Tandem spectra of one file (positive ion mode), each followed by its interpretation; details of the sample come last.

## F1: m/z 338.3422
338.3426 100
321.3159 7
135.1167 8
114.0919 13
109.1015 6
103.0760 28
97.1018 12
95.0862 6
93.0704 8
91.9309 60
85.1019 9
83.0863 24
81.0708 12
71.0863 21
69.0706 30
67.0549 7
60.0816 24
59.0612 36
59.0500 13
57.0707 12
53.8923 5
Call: C22H44NO+; most likely C22H43NO as [M+H]+. No structure assigned. Confidence 0.78. Retention 9.0 min.
Peaks: 338.3426 = C22H44NO+ precursor; 321.3159 = C22H41O+ (loss of NH3); 135.1167 = C10H15+; 114.0919 = C6H12NO+; 109.1015 = C8H13+; 97.1018 = C7H13+; 95.0862 = C7H11+; 93.0704 = C7H9+; 85.1019 = C6H13+; 83.0863 = C6H11+; 81.0708 = C6H9+; 71.0863 = C5H11+; 69.0706 = C5H9+; 67.0549 = C5H7+; 60.0816 = C3H10N+; 59.0500 = C3H7O+; 57.0707 = C4H9+

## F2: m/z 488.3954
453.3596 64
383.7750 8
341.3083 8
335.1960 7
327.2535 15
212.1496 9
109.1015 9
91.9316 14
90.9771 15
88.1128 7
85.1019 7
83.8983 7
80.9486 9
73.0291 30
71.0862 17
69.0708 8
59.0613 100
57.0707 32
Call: Composition C27H54NO6+; not identified further. Class: Glycerolipids. This scan alone may not settle the call. Confidence 0.97. Retention 9.0 min.
Peaks: 453.3596 = C27H49O5+ (loss of H2O + NH3); 341.3083 = C21H41O3+ (loss of C6H13NO3); 327.2535 = C19H35O4+ (loss of C8H19NO2); 109.1015 = C8H13+; 85.1019 = C6H13+; 73.0291 = C3H5O2+; 71.0862 = C5H11+; 69.0708 = C5H9+; 57.0707 = C4H9+

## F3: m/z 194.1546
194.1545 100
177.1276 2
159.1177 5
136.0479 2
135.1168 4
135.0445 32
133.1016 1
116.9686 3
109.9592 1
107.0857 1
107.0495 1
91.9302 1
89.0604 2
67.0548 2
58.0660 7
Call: C12H20NO+; most likely C12H19NO as [M+H]+. No structure assigned. Retention 9.0 min.

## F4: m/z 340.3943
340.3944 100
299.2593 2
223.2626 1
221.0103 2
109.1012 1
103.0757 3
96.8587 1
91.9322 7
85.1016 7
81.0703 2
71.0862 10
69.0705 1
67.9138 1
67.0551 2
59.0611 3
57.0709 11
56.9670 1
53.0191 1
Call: Ranked ion formulas (unconfirmed): C23H50N+ (49% of fragment height). If C23H50N+: assigned ions: 85.1016 C6H13+, 71.0862 C5H11+, 69.0705 C5H9+, 57.0709 C4H9+. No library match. Retention 8.9 min.

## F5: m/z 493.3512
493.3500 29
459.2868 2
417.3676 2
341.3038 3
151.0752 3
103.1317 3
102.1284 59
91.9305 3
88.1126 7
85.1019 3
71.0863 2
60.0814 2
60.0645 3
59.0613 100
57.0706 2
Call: Composition C27H50NaO6+; not identified further. This scan alone may not settle the call. Some main peaks are unassigned, so the spectrum may be mixed. Retention 8.9 min.

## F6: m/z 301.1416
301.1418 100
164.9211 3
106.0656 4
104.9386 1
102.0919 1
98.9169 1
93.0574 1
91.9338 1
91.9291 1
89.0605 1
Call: By mass alone: 106.0656 C7H8N+, 89.0605 C4H9O2+. No formula scored well. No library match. Retention 8.9 min.

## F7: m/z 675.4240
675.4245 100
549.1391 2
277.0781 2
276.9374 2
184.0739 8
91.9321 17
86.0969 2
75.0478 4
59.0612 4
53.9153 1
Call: By mass alone: 86.0969 C5H12N+, 59.0612 C2H7N2+. No formula scored well. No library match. Retention 9.0 min.

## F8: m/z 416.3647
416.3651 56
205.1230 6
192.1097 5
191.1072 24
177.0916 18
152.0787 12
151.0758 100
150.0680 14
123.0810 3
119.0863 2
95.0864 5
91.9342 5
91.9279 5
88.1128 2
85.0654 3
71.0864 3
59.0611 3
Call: Ranked ion formulas (unconfirmed): C26H46N3O+ (76% of fragment height). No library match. Retention 9.0 min.

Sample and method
Organism or sample type: Homo sapiens
Instrument: Q-Exactive
Study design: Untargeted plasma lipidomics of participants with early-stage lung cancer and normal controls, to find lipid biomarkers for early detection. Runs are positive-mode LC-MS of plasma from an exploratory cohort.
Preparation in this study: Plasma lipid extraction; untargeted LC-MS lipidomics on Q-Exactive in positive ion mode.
Material: plasma
Method: positive mode LC-MS, Q-Exactive
Clinical group: normal control
Data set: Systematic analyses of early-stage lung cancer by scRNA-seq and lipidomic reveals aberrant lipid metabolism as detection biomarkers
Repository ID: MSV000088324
